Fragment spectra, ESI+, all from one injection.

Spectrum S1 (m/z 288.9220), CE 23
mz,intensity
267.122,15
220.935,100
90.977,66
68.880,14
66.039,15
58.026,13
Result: Reads as inorganic or metal-containing ion. It comes off at 27.8 min.

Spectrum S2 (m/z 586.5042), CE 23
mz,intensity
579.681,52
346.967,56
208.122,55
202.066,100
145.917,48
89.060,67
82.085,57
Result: Tentative composition C34H68NO6+. It comes off at 27.8 min.

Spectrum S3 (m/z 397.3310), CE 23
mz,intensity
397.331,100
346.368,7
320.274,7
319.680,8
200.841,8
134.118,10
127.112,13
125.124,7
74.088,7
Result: Tentative composition C24H45O4+. A better scan would help confirm this. It comes off at 27.8 min.

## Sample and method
Sample origin: Homo sapiens
MS platform: Thermo Orbitrap Exploris 240
Preparation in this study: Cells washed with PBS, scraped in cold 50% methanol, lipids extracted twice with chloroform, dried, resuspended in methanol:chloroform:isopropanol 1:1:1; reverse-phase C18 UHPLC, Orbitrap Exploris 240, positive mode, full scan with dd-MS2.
Material: cultured fibroblast cells
Strain: HFF-hTERT fibroblasts
Time: 72 hours post infection
Treatment: mock infection
Data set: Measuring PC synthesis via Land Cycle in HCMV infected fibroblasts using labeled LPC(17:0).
